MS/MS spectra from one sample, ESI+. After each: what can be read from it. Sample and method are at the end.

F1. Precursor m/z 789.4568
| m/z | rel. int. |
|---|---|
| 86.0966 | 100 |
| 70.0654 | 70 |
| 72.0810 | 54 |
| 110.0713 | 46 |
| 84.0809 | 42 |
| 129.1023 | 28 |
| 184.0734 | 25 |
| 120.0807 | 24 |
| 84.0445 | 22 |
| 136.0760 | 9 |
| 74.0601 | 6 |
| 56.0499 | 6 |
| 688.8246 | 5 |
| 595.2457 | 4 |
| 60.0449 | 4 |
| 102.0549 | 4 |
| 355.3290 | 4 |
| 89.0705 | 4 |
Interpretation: Fragments with one fitting formula: 136.0760 C8H10NO+, 129.1023 C6H13N2O+, 120.0807 C8H10N+, 110.0713 C5H8N3+, 86.0966 C5H12N+, 84.0809 C5H10N+, 84.0445 C4H6NO+, 74.0601 C3H8NO+, 72.0810 C4H10N+, 70.0654 C4H8N+, 56.0499 C3H6N+. Commonly read as 120.0807 (phenylalanine immonium), 110.0713 (histidine immonium), 84.0809 (lysine or pipecolate immonium), though other structures fit. Retention 313 s.

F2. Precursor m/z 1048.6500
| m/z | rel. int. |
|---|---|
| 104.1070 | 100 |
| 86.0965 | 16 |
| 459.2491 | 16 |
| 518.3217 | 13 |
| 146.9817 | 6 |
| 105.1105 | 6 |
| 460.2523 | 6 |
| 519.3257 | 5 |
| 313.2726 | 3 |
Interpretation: Fragments with one fitting formula: 104.1070 C5H14NO+, 86.0965 C5H12N+. Commonly read as 104.1070 (choline), though other structures fit. Retention 375 s.

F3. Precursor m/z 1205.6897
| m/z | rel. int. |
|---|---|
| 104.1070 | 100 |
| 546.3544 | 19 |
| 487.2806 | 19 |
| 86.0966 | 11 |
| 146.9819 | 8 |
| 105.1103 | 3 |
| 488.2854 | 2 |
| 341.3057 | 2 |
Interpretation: Fragments with one fitting formula: 104.1070 C5H14NO+, 86.0966 C5H12N+. Commonly read as 104.1070 (choline), though other structures fit. Retention 417 s.

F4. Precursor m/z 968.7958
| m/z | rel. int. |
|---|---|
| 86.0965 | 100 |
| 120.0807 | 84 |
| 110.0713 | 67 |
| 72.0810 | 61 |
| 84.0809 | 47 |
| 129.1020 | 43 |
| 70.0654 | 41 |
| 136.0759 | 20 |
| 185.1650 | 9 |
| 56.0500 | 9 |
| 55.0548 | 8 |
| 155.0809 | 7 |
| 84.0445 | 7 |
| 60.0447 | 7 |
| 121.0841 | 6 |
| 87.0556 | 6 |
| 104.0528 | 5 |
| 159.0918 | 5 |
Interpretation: Fragments with one fitting formula: 136.0759 C8H10NO+, 129.1020 C6H13N2O+, 120.0807 C8H10N+, 110.0713 C5H8N3+, 87.0556 C3H7N2O+, 86.0965 C5H12N+, 84.0809 C5H10N+, 84.0445 C4H6NO+, 72.0810 C4H10N+, 70.0654 C4H8N+, 60.0447 C2H6NO+, 56.0500 C3H6N+, 55.0548 C4H7+. Commonly read as 136.0759 (tyrosine immonium), 120.0807 (phenylalanine immonium), 110.0713 (histidine immonium), though other structures fit. Retention 294 s.

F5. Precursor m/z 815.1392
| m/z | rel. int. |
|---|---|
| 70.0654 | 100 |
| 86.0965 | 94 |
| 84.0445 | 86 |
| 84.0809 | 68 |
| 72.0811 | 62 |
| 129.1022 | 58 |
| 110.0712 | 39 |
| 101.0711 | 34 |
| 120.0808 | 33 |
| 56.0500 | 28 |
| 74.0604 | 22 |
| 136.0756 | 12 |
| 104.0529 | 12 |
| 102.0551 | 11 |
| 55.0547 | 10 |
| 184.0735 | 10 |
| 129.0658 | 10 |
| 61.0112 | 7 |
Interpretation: Fragments with one fitting formula: 136.0756 C8H10NO+, 129.1022 C6H13N2O+, 129.0658 C5H9N2O2+, 120.0808 C8H10N+, 110.0712 C5H8N3+, 102.0551 C4H8NO2+, 101.0711 C4H9N2O+, 86.0965 C5H12N+, 84.0809 C5H10N+, 84.0445 C4H6NO+, 74.0604 C3H8NO+, 72.0811 C4H10N+, 70.0654 C4H8N+, 56.0500 C3H6N+, 55.0547 C4H7+. Commonly read as 120.0808 (phenylalanine immonium), 110.0712 (histidine immonium), 84.0809 (lysine or pipecolate immonium), though other structures fit. Retention 324 s.

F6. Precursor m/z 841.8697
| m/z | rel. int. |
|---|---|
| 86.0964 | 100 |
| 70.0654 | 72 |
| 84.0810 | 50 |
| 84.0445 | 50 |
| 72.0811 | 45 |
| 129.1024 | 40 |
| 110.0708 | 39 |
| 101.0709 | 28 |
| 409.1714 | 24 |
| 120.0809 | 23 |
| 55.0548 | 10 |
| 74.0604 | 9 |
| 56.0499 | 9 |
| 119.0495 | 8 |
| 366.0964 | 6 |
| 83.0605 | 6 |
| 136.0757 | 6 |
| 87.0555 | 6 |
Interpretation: Fragments with one fitting formula: 136.0757 C8H10NO+, 129.1024 C6H13N2O+, 120.0809 C8H10N+, 110.0708 C5H8N3+, 101.0709 C4H9N2O+, 87.0555 C3H7N2O+, 86.0964 C5H12N+, 84.0810 C5H10N+, 84.0445 C4H6NO+, 83.0605 C4H7N2+, 74.0604 C3H8NO+, 72.0811 C4H10N+, 70.0654 C4H8N+, 56.0499 C3H6N+, 55.0548 C4H7+. Commonly read as 120.0809 (phenylalanine immonium), 110.0708 (histidine immonium), 86.0964 (leucine or isoleucine immonium), though other structures fit. Retention 330 s.

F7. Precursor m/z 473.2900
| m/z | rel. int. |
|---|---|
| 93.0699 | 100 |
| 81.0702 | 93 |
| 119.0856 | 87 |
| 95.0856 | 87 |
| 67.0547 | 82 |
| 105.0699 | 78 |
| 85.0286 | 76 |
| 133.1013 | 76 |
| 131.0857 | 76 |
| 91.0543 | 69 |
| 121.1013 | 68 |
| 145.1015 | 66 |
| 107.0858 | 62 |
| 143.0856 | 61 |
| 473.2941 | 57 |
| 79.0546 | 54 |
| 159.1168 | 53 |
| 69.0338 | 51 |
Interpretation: Formula candidates: C28H41O6+ (100% of fragment height). Under C28H41O6+: fragments: 159.1168 C12H15+, 145.1015 C11H13+, 143.0856 C11H11+, 133.1013 C10H13+, 131.0857 C10H11+, 121.1013 C9H13+, 119.0856 C9H11+, 107.0858 C8H11+, 105.0699 C8H9+, 95.0856 C7H11+, 93.0699 C7H9+, 91.0543 C7H7+, 85.0286 C4H5O2+, 81.0702 C6H9+, 79.0546 C6H7+, 69.0338 C4H5O+, 67.0547 C5H7+. Retention 395 s.

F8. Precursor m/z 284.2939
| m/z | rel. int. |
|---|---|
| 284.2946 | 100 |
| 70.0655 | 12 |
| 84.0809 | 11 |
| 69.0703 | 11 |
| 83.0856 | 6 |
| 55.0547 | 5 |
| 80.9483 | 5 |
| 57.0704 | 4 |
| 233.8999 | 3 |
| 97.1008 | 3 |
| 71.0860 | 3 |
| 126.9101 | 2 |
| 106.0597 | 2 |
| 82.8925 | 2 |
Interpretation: Ion C18H38NO+, likely [M+H]+ of C18H37NO; structure open. (p = 0.86). Retention 545 s.
Peak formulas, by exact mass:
55.0547: C4H7+
57.0704: C4H9+
69.0703: C5H9+
70.0655: C4H8N+
71.0860: C5H11+
83.0856: C6H11+
84.0809: C5H10N+
97.1008: C7H13+
284.2946: C18H38NO+ precursor
Ranked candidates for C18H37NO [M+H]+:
N-octadecylidenehydroxylamine, CCCCCCCCCCCCCCCCCC=NO, p=18%
not listed, p=82%

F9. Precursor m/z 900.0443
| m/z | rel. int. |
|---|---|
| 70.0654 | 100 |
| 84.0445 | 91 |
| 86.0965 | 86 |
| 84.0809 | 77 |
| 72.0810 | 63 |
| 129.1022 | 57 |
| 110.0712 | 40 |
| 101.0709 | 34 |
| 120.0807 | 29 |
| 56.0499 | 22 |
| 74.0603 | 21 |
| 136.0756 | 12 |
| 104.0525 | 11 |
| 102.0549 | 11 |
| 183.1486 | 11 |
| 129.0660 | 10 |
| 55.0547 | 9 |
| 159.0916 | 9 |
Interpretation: Fragments with one fitting formula: 159.0916 C10H11N2+, 136.0756 C8H10NO+, 129.1022 C6H13N2O+, 129.0660 C5H9N2O2+, 120.0807 C8H10N+, 110.0712 C5H8N3+, 102.0549 C4H8NO2+, 101.0709 C4H9N2O+, 86.0965 C5H12N+, 84.0809 C5H10N+, 84.0445 C4H6NO+, 74.0603 C3H8NO+, 72.0810 C4H10N+, 70.0654 C4H8N+, 56.0499 C3H6N+, 55.0547 C4H7+. Commonly read as 120.0807 (phenylalanine immonium), 110.0712 (histidine immonium), 86.0965 (leucine or isoleucine immonium), though other structures fit. Retention 330 s.

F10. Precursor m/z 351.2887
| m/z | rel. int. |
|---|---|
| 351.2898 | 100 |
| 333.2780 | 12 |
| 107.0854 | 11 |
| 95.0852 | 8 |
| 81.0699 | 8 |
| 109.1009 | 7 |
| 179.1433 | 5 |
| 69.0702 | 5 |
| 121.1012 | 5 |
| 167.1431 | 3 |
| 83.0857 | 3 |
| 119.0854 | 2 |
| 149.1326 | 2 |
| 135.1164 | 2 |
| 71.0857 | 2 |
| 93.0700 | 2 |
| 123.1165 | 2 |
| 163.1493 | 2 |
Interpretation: [M+H]+ of C22H38O3; a weak lead is 3,4-Dimethyl-5-pentyl-2-furanundecanoic acid, CCCCCc1oc(CCCCCCCCCCC(=O)O)c(C)c1C or something close to it. (p = 0.63). Retention 512 s.
Peak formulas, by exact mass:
69.0702: C5H9+
71.0857: C5H11+
81.0699: C6H9+
83.0857: C6H11+
93.0700: C7H9+
95.0852: C7H11+
107.0854: C8H11+
109.1009: C8H13+
119.0854: C9H11+
121.1012: C9H13+
123.1165: C9H15+
135.1164: C10H15+
149.1326: C11H17+
167.1431: C11H19O+
179.1433: C12H19O+
333.2780: C22H37O2+
351.2898: C22H39O3+ precursor
Ranked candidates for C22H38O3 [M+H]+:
3,4-Dimethyl-5-pentyl-2-furanundecanoic acid, CCCCCc1oc(CCCCCCCCCCC(=O)O)c(C)c1C, p=63%
not listed, p=37%

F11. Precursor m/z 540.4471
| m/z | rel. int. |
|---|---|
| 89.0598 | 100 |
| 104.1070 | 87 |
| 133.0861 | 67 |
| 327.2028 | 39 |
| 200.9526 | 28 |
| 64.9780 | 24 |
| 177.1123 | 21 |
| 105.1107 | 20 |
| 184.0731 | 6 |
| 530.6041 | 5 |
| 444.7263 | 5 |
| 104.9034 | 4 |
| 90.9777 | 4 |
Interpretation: Ion formula C28H62NO8+; adduct and structure open. Likely class: Organooxygen compounds. This scan alone may not settle the call. (p = 0.97). Retention 468 s.

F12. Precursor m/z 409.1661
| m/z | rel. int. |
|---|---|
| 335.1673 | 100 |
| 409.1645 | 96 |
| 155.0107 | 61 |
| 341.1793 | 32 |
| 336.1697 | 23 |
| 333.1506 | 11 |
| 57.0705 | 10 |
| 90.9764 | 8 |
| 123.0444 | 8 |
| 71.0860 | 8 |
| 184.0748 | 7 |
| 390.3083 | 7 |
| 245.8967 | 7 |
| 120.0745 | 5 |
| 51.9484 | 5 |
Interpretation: Fragments with one fitting formula: 123.0444 C7H7O2+, 71.0860 C5H11+, 57.0705 C4H9+. Retention 448 s.

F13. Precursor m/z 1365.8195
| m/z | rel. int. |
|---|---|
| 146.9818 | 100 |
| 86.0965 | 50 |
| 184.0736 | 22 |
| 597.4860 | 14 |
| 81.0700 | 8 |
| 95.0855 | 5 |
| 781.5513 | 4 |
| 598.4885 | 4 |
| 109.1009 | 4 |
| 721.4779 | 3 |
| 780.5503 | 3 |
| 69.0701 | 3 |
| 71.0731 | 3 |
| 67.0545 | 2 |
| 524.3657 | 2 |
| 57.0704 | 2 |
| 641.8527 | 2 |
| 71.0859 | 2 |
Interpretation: Fragments with one fitting formula: 86.0965 C5H12N+, 81.0700 C6H9+. Retention 529 s.

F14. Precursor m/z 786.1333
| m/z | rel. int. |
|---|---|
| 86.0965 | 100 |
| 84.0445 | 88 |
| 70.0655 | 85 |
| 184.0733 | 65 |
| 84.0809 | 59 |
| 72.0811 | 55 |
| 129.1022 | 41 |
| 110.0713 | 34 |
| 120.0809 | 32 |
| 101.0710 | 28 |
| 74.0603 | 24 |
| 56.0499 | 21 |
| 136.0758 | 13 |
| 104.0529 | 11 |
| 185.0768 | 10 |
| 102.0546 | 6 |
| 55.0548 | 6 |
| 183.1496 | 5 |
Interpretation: Fragments with one fitting formula: 136.0758 C8H10NO+, 129.1022 C6H13N2O+, 120.0809 C8H10N+, 110.0713 C5H8N3+, 102.0546 C4H8NO2+, 101.0710 C4H9N2O+, 86.0965 C5H12N+, 84.0809 C5H10N+, 84.0445 C4H6NO+, 74.0603 C3H8NO+, 72.0811 C4H10N+, 70.0655 C4H8N+, 56.0499 C3H6N+, 55.0548 C4H7+. Commonly read as 120.0809 (phenylalanine immonium), 110.0713 (histidine immonium), 84.0809 (lysine or pipecolate immonium), though other structures fit. Retention 319 s.

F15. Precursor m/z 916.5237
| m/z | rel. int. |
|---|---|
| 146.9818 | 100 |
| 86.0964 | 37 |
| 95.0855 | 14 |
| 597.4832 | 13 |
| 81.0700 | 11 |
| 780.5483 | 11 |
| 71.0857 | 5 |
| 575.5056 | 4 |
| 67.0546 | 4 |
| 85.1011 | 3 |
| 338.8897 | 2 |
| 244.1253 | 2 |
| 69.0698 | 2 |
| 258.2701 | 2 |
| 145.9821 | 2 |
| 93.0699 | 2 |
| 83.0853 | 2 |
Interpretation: Fragments with one fitting formula: 95.0855 C7H11+, 86.0964 C5H12N+, 81.0700 C6H9+, 71.0857 C5H11+. Commonly read as 86.0964 (leucine or isoleucine immonium), though other structures fit. Retention 549 s.

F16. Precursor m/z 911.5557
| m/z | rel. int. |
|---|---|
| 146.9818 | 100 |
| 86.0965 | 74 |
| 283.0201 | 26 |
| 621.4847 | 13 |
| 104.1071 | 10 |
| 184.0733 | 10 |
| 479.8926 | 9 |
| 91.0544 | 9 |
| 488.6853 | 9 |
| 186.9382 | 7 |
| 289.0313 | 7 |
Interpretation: Fragments with one fitting formula: 104.1071 C5H14NO+, 91.0544 C7H7+, 86.0965 C5H12N+. Retention 491 s.

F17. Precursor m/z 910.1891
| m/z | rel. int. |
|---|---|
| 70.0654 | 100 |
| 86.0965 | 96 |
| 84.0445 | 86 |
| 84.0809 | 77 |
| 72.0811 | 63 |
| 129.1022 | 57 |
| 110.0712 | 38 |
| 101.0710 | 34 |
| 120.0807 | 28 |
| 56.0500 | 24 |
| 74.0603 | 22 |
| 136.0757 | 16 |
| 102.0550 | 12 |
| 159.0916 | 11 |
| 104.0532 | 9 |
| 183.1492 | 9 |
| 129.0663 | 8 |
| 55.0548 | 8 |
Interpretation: Fragments with one fitting formula: 159.0916 C10H11N2+, 136.0757 C8H10NO+, 129.1022 C6H13N2O+, 129.0663 C5H9N2O2+, 120.0807 C8H10N+, 110.0712 C5H8N3+, 102.0550 C4H8NO2+, 101.0710 C4H9N2O+, 86.0965 C5H12N+, 84.0809 C5H10N+, 84.0445 C4H6NO+, 74.0603 C3H8NO+, 72.0811 C4H10N+, 70.0654 C4H8N+, 56.0500 C3H6N+, 55.0548 C4H7+. Commonly read as 136.0757 (tyrosine immonium), 120.0807 (phenylalanine immonium), 110.0712 (histidine immonium), though other structures fit. Retention 317 s.

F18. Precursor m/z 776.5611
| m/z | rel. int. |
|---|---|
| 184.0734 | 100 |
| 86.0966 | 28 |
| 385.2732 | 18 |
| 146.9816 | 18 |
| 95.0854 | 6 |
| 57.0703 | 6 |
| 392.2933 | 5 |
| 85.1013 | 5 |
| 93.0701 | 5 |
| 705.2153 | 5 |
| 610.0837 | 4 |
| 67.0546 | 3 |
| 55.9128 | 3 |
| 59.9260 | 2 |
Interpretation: Fragments with one fitting formula: 95.0854 C7H11+, 86.0966 C5H12N+, 57.0703 C4H9+. Retention 513 s.

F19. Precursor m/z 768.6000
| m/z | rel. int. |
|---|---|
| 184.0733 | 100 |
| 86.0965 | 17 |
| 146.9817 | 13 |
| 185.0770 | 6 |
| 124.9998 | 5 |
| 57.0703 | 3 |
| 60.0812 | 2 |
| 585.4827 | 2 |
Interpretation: Best ion formula, uncertain: C41H84N3NaO6P+. Another ion of the same compound would help confirm this. (p = 0.66). Retention 501 s.
Peak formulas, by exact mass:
86.0965: C5H12N+
146.9817: C2H5NaO4P+

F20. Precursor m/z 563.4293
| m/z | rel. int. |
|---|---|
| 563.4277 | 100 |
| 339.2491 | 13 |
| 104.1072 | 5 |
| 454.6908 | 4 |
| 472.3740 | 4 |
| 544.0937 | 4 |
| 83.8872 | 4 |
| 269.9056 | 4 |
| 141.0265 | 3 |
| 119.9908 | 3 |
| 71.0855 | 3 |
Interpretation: Fragments with one fitting formula: 104.1072 C5H14NO+, 71.0855 C5H11+. Commonly read as 104.1072 (choline), though other structures fit. Retention 496 s.

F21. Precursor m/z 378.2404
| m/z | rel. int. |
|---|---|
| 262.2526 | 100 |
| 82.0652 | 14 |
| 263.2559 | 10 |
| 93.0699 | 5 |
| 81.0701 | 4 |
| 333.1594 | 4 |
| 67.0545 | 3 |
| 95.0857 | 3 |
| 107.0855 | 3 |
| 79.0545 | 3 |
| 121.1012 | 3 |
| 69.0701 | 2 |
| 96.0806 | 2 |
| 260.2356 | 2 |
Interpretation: Ion formula C18H37NO5P+; adduct and structure open. Retention 315 s.

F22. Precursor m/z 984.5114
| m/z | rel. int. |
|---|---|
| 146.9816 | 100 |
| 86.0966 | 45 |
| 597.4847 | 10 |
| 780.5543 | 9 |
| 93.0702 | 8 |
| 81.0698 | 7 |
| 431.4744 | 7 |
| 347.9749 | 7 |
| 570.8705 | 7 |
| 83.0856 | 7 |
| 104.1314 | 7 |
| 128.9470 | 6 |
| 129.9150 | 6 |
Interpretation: Fragments with one fitting formula: 93.0702 C7H9+, 86.0966 C5H12N+, 83.0856 C6H11+, 81.0698 C6H9+. Commonly read as 86.0966 (leucine or isoleucine immonium), though other structures fit. Retention 528 s.

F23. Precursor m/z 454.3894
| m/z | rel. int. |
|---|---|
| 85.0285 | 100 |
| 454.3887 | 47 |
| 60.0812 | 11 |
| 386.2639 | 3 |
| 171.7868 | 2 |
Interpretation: Best ion formula, uncertain: C27H52NO4+. (p = 0.90). Retention 452 s.
Peak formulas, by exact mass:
60.0812: C3H10N+
85.0285: C4H5O2+
454.3887: C27H52NO4+ precursor

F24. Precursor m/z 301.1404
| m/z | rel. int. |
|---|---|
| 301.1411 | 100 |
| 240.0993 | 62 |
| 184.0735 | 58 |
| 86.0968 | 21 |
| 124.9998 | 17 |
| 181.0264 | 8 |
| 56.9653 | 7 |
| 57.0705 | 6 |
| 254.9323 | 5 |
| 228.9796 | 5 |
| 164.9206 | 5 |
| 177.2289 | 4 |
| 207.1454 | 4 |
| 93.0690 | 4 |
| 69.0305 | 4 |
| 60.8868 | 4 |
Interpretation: Fragments with one fitting formula: 86.0968 C5H12N+, 57.0705 C4H9+. Retention 405 s.

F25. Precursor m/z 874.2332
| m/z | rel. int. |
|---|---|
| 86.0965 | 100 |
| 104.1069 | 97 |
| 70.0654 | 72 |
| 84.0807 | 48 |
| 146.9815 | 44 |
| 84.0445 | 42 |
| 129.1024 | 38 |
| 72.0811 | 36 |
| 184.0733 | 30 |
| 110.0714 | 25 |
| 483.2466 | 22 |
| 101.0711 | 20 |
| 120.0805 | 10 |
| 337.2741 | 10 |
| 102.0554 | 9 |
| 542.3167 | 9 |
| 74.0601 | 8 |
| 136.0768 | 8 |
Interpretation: Fragments with one fitting formula: 129.1024 C6H13N2O+, 120.0805 C8H10N+, 110.0714 C5H8N3+, 104.1069 C5H14NO+, 102.0554 C4H8NO2+, 101.0711 C4H9N2O+, 86.0965 C5H12N+, 84.0807 C5H10N+, 84.0445 C4H6NO+, 74.0601 C3H8NO+, 72.0811 C4H10N+, 70.0654 C4H8N+. Commonly read as 110.0714 (histidine immonium), 104.1069 (choline), 84.0807 (lysine or pipecolate immonium), though other structures fit. Retention 357 s.
